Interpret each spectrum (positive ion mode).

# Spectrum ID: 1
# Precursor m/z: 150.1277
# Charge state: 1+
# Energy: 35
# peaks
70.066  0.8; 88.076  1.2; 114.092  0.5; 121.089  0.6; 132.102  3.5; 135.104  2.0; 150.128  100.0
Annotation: The ion is C10H16N+. It comes off at 3.9 min.

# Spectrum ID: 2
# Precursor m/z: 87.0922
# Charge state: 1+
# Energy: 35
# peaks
53.039  3.0; 58.066  2.4; 70.066  100.0 = C4H8N+ (loss of NH3); 87.092  28.1 = precursor
Annotation: C4H11N2+; most likely C4H10N2 as [M+H]+. No structure assigned. It comes off at 3.8 min.
Chance of each structure for C4H10N2 [M+H]+: 2-methylprop-1-ene-1,1-diamine, CC(C)=C(N)N (11%) | 1-imino-2-methylpropan-2-amine, CC(C)(N)C=N (4%) | but-3-ene-1,1-diamine, C=CCC(N)N (4%) | 2-(methylideneamino)propan-2-amine, C=NC(C)(C)N (4%) | pyrrolidin-3-amine, NC1CCNC1 (3%) | none of these (74%)

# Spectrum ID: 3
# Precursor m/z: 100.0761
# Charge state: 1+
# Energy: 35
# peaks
55.055  1.3 = C4H7+ (loss of CH3NO); 57.071  1.1 = C4H9+ (loss of HNCO); 58.030  1.8 = C2H4NO+ (loss of C3H6); 58.066  1.2 = C3H8N+ (loss of C2H2O); 68.906  0.6; 69.034  2.4 = C4H5O+ (loss of CH5N); 72.045  5.5 = C3H6NO+ (loss of C2H4); 72.082  1.4 = C4H10N+ (loss of CO); 72.895  0.8; 76.106  0.7;
82.066  3.3 = C5H8N+ (loss of H2O); 83.050  2.1 = C5H7O+ (loss of NH3); 83.086  3.4; 100.076  100.0 = precursor
Annotation: C5H10NO+; most likely C5H9NO as [M+H]+. No structure assigned. It comes off at 3.8 min.
Chance of each structure for C5H9NO [M+H]+: Butyl isocyanate, CCCCN=C=O (16%) | 4-ethylazetidin-2-one, CCC1CC(=O)N1 (7%) | none of these (77%)

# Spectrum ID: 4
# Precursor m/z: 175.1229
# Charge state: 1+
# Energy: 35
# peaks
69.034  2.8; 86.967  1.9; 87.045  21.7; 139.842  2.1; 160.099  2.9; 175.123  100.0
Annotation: Best ion formula, uncertain: C11H15N2+. A better scan would help confirm this. It comes off at 3.7 min.

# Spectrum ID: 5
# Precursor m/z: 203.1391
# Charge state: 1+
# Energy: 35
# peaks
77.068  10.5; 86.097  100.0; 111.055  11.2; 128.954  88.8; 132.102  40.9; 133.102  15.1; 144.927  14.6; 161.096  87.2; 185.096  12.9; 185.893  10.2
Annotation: C9H19N2O3+; most likely C9H18N2O3 as [M+H]+. No structure assigned. It comes off at 3.8 min.

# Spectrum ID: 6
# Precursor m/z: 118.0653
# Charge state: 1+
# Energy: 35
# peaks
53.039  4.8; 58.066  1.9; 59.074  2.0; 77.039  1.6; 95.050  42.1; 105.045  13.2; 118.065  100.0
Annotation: Best ion formula, uncertain: C8H8N+. It comes off at 4.0 min.

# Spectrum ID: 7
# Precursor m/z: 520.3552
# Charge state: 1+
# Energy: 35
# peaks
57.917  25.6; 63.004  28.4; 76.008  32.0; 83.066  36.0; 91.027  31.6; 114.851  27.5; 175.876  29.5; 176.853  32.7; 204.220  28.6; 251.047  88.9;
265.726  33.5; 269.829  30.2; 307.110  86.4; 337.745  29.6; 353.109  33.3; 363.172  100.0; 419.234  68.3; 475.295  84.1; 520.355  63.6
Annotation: Best ion formula, uncertain: C30H51NO4P+. A better scan would help confirm this. It comes off at 3.8 min.

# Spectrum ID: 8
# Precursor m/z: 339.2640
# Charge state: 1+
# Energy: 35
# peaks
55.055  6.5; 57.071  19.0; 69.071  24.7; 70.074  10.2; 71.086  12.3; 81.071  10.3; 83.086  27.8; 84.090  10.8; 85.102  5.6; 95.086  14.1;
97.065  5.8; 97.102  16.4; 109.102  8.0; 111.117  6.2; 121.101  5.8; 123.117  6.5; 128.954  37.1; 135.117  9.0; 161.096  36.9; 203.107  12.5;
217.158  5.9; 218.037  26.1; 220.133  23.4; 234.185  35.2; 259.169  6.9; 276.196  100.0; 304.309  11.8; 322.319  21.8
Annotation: By mass alone: 135.117 C10H15+, 123.117 C9H15+, 121.101 C9H13+, 111.117 C8H15+, 109.102 C8H13+, 97.102 C7H13+, 97.065 C6H9O+, 95.086 C7H11+, 83.086 C6H11+, 81.071 C6H9+. No formula scored well. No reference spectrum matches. It comes off at 3.9 min.

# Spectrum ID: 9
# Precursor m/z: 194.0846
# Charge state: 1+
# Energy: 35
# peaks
58.066  3.9 = C3H8N+; 59.050  1.9; 70.066  1.6; 71.074  6.7; 72.082  61.3 = C4H10N+; 84.081  1.3; 123.011  19.5 = C3H7O3S+ (loss of C4H9N); 135.044  11.7; 141.022  4.1; 147.081  12.6;
148.112  1.3; 194.085  100.0 = precursor
Annotation: Best ion formula, uncertain: C7H16NO3S+. It comes off at 3.7 min.

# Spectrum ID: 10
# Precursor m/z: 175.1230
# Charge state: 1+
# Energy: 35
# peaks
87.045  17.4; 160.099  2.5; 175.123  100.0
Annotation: Best ion formula, uncertain: C11H15N2+. A better scan would help confirm this. It comes off at 4.0 min.

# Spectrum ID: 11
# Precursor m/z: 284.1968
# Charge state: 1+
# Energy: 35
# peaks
73.029  20.0 = C3H5O2+; 88.076  2.4; 89.060  9.4; 99.045  100.0 = C5H7O2+; 117.055  12.1 = C5H9O3+; 161.081  8.6; 193.134  6.2 = C11H17N2O+ (loss of C3H9NO2); 221.128  2.3; 239.139  23.3 = C12H19N2O3+ (loss of C2H7N); 249.134  18.2;
267.144  15.2; 284.197  2.2 = precursor
Annotation: Best ion formula, uncertain: C14H26N3O3+. A better scan would help confirm this. It comes off at 3.8 min.

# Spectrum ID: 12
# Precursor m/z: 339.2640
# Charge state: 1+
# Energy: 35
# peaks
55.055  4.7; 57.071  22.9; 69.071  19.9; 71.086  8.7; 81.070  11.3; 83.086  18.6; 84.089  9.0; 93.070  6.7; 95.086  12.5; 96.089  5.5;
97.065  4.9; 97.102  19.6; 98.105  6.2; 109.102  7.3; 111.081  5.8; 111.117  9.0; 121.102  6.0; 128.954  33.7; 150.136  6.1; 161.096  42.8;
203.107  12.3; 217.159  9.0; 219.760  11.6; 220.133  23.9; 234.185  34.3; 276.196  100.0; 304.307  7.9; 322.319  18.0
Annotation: Candidate ion formulas, none certain: C19H35N2O3+ (score 0.59, explains 50%). Top candidate: [M+H]+ of C19H34N2O3. Under C19H35N2O3+: peaks explained: 276.196 C17H26NO2+, 234.185 C15H24NO+, 161.096 C11H13O+, 121.102 C9H13+, 111.117 C8H15+, 111.081 C7H11O+, 109.102 C8H13+, 97.102 C7H13+, 97.065 C6H9O+, 95.086 C7H11+, 93.070 C7H9+, 83.086 C6H11+, 81.070 C6H9+, 71.086 C5H11+, 69.071 C5H9+, 57.071 C4H9+, 55.055 C4H7+. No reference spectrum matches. It comes off at 3.7 min.

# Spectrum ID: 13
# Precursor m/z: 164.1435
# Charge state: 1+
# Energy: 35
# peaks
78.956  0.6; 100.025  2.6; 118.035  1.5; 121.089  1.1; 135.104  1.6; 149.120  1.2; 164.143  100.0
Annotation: Best ion formula, uncertain: C11H18N+. It comes off at 3.8 min.

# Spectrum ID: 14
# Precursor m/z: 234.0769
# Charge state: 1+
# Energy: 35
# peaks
57.071  1.9; 112.074  19.7 = C4H11NNaO+; 144.993  79.7 = C3H6NaO3S+ (loss of C4H11NO); 160.035  3.3; 163.003  2.3; 178.123  5.5; 186.020  4.9; 187.883  6.9; 210.899  6.6; 218.154  2.7;
234.077  100.0 = precursor
Annotation: [M+Na]+ of C7H17NO4S; best candidate, uncertain: C[N+](C)(CCO)CCCS(=O)(=O)[O-]. Class: Organic sulfonic acids and derivatives. It comes off at 3.8 min.
Chance of each structure for C7H17NO4S [M+Na]+: C[N+](C)(CCO)CCCS(=O)(=O)[O-] (54%) | none of these (46%)

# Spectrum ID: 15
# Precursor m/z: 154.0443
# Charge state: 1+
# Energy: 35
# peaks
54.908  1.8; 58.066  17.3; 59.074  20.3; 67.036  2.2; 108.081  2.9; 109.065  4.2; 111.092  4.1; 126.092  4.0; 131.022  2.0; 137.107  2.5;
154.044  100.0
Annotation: By mass alone: 109.065 C7H9O+. No formula scored well. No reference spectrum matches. It comes off at 3.9 min.

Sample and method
Mass spectrometer: Q Exactive
Sample metadata: setting: Puget Sound seawater, 8 m depth, summer; treatment: 13C7,15N-labelled homarine; latitude and longitude as deposited: 48.15 N, 123.01 W; method: HILIC positive mode DDA; material: marine particulate matter on filter; time: 24 hours; dose: 90 nM
Dataset: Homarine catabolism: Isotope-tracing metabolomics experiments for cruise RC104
